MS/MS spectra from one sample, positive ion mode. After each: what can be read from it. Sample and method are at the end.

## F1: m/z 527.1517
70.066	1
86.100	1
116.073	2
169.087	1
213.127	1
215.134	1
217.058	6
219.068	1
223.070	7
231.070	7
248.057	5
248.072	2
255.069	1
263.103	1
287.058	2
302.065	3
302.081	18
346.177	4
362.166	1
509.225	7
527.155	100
Ion formula probably C25H28NaO11+. Another ion of the same compound would help confirm this. Observed at 15.4 min.

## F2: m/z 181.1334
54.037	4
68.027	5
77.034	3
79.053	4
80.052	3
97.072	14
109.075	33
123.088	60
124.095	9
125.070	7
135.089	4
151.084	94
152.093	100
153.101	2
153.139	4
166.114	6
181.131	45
Ion formula probably C10H17N2O+. This spectrum alone may not be enough to confirm it. Some main peaks are unassigned, so the spectrum may be mixed. Observed at 15.4 min.

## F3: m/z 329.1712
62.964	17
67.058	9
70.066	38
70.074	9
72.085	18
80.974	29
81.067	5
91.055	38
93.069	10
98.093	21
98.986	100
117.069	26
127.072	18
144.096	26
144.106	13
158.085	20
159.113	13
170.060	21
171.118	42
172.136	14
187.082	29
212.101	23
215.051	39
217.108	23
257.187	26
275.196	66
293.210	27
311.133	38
By mass alone: 171.118 C13H15+, 91.055 C7H7+, 70.066 C4H8N+. Commonly read as 91.055 (benzyl or tropylium), 70.066 (proline immonium), though other structures fit. Observed at 15.4 min.

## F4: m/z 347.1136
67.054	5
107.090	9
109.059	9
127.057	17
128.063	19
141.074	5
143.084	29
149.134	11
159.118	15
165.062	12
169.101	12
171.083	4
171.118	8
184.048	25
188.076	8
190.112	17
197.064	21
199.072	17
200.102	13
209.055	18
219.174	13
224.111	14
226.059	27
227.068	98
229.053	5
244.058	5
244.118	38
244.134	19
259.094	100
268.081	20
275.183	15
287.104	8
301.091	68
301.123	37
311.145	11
By mass alone: 171.118 C13H15+, 169.101 C13H13+, 159.118 C12H15+, 149.134 C11H17+. Observed at 15.4 min.

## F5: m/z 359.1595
69.072	12
77.038	5
82.063	4
86.098	24
89.041	13
117.032	7
128.066	11
135.094	12
136.099	15
137.108	12	C8H13N2+
144.063	5
145.025	38	C4H5N2O4+
147.074	2
165.098	10
165.104	19
167.077	5
167.091	5	C6H15O5+
171.079	11
175.077	32	C11H11O2+
177.055	100	C10H9O3+
181.070	5
184.135	5	C10H18NO2+
187.079	29
195.102	11	C11H15O3+
200.124	3
200.137	6
209.090	12
211.143	21	C11H19N2O2+
239.068	5	C10H11N2O5+
249.056	13	C16H9O3+
281.102	7
297.186	14
305.087	4
313.185	7
323.087	7
342.090	7
Ion formula probably C19H23N2O5+. Observed at 15.4 min.

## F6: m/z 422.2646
70.064	1
72.083	12
86.097	10	C5H12N+
96.046	13
97.068	2
120.078	2
120.092	1
127.087	4	C6H11N2O+
135.097	1
143.081	3	C6H11N2O2+
157.062	1
168.139	8	C10H18NO+
186.088	1	C7H12N3O3+
191.117	2	C11H15N2O+
196.129	3	C6H18N3O4+
203.115	2
211.143	7
239.141	3	C12H19N2O3+
244.088	2
245.097	5
257.153	3
263.149	2
263.176	21	C15H23N2O2+
279.172	4	C15H23N2O3+
286.183	2
288.133	2
291.182	6	C17H25NO3+•
309.138	2
309.162	1	C19H21N2O2+
309.179	8
319.194	2
319.205	1
379.159	1
386.251	1
404.226	3
422.263	100	precursor
Ion formula probably C22H36N3O5+. Observed at 15.4 min.

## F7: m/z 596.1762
115.058	3
130.091	4
177.056	4
213.125	5
218.116	4
261.050	6
267.113	5
279.044	3
279.062	6
279.079	8
285.191	3
287.060	3
305.088	8	C12H17O9+
306.097	12	C15H16NO6+
307.064	12
332.064	5	C12H14NO10+
350.071	9	C12H16NO11+
367.067	2
393.099	13	C22H17O7+
409.076	6	C18H17O11+
419.081	6
437.092	15
469.126	4
471.144	6	C28H23O7+
472.120	10
482.105	12
483.121	16
485.074	8	C23H17O12+
497.104	12
497.119	4
513.562	2
515.104	11	C24H21NO12+•
515.136	100	C29H23O9+ loss of CH7NO3
533.138	15
550.222	2
596.182	10	precursor
Ion formula probably C30H30NO12+. Observed at 15.4 min.

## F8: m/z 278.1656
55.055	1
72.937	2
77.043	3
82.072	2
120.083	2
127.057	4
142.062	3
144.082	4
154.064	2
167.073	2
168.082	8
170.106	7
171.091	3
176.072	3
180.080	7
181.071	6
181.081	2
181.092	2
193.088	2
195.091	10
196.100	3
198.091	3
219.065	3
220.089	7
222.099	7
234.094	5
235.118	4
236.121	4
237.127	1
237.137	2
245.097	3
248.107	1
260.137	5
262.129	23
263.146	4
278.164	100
By mass alone: 144.082 C10H10N+, 55.055 C4H7+. Observed at 15.4 min.

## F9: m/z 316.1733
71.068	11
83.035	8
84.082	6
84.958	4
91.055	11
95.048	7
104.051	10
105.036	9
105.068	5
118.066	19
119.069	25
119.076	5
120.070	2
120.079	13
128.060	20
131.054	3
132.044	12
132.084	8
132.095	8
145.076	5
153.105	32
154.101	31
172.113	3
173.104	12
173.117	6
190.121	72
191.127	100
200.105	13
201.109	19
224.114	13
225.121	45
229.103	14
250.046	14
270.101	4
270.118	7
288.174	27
Ranked ion formulas (unconfirmed): C15H26NO6+, score 0.11. By mass alone: 145.076 C9H9N2+, 118.066 C8H8N+, 104.051 C7H6N+, 91.055 C7H7+, 84.082 C5H10N+. Observed at 15.4 min.

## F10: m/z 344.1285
70.064	6	C4H8N+
77.039	8	C6H5+
79.056	18
86.093	8
91.054	8	C7H7+
93.070	3
103.055	38	C8H7+
107.047	3
107.055	3
116.071	6
121.065	22	C8H9O+
123.116	1
130.064	6
131.050	23	C9H7O+
131.064	6
131.090	4
135.077	12
144.093	4
152.066	2
165.079	4
167.073	25	C12H9N+•
168.078	1
185.069	1
189.124	5
192.075	1
195.087	4
196.077	100	C13H10NO+
207.078	9
208.080	7
215.031	10
226.080	1
228.085	3
230.084	6
326.161	3
327.073	12
344.127	97	precursor
Ion C22H18NO3+, likely [M+H]+ of C22H17NO3; structure open. Observed at 15.4 min.

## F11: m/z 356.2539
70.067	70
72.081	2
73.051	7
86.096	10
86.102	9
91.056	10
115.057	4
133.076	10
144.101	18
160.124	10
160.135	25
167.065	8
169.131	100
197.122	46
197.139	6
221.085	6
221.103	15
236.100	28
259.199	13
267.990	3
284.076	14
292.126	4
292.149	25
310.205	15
The ion is C18H34N3O4+. This scan alone may not settle the call. Some main peaks are unassigned, so the spectrum may be mixed. Observed at 15.4 min.

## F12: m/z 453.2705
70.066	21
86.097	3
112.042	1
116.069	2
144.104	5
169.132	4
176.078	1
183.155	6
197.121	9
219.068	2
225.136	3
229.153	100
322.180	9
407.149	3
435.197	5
The ion is C22H37N4O6+. This scan alone may not settle the call. Observed at 15.4 min.

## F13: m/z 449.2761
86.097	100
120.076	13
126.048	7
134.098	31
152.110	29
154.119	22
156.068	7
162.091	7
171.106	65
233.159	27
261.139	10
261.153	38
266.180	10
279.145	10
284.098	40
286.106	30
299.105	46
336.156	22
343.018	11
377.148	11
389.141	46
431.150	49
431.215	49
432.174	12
By mass alone: 134.098 C9H12N+, 86.097 C5H12N+. Commonly read as 86.097 (leucine or isoleucine immonium), though other structures fit. Observed at 15.4 min.

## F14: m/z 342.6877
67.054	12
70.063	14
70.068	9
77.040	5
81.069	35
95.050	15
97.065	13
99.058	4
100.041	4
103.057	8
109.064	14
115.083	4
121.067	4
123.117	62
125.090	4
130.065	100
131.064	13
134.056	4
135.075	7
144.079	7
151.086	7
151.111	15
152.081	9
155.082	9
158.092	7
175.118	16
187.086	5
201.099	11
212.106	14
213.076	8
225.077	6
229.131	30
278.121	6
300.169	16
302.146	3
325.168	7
By mass alone: 130.065 C9H8N+, 123.117 C9H15+, 67.054 C5H7+. Commonly read as 130.065 (indole methylene), though other structures fit. Observed at 15.5 min.

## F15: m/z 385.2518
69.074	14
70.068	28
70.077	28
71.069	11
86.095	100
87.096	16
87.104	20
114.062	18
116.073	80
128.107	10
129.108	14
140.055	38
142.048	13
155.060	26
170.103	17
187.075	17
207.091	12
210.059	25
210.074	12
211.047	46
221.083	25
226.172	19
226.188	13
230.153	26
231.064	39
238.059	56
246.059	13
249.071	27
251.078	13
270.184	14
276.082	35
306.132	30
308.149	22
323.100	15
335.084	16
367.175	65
Ion formula probably C20H37N2O3S+. Observed at 15.5 min.

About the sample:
Source given for the study: vinegar
Acquired on: Agilent 5977B,  TripleTOF5600
Material: commercial vinegar
Title: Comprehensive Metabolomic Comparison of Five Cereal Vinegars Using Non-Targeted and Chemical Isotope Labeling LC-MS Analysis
